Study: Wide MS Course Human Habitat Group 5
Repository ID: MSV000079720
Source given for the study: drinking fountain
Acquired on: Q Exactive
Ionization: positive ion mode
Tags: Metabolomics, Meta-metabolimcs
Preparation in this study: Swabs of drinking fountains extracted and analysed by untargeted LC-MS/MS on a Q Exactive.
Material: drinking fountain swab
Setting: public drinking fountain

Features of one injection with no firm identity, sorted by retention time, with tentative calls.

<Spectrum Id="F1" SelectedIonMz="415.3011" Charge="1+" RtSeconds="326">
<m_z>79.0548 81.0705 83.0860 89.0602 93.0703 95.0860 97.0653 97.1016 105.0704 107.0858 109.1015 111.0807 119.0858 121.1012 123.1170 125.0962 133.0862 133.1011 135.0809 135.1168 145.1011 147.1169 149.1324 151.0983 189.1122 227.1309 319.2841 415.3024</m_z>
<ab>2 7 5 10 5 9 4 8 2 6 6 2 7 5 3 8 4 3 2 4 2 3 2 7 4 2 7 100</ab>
<ann>"C6H7+" "C6H9+" "C6H11+" "" "C7H9+" "C7H11+" "C6H9O+" "C7H13+" "C8H9+" "C8H11+" "C8H13+" "C7H11O+" "C9H11+" "" "C9H15+" "" "" "" "" "C10H15+" "C11H13+" "C11H15+" "C11H17+" "" "C9H17O4+" "" "C18H39O4+" "precursor"</ann>
</Spectrum>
Ion C21H44NaO6+, likely [M+Na]+ of C21H44O6; structure open. This ion alone may not settle the call. Estimated probability 0.73.

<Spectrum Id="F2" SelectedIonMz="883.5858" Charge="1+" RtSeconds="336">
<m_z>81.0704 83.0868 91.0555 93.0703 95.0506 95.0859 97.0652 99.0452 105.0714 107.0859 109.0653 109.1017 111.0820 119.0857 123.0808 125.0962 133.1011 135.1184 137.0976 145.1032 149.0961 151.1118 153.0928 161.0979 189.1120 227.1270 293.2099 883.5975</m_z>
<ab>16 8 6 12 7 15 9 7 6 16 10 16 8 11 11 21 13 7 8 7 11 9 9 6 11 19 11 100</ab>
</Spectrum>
Small ions: 151.1118 C10H15O+, 119.0857 C9H11+, 109.1017 C8H13+, 109.0653 C7H9O+, 107.0859 C8H11+, 97.0652 C6H9O+, 95.0859 C7H11+, 93.0703 C7H9+, 81.0704 C6H9+.

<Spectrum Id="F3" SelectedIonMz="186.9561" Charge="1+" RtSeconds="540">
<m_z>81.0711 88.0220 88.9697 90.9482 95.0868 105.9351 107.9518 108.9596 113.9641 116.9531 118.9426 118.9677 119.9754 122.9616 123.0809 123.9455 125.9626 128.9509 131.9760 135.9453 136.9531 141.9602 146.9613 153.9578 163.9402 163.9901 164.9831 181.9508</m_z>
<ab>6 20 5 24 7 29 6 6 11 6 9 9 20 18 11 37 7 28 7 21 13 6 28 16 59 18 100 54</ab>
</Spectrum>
Reads as inorganic or metal-containing ion. Estimated probability 0.80.
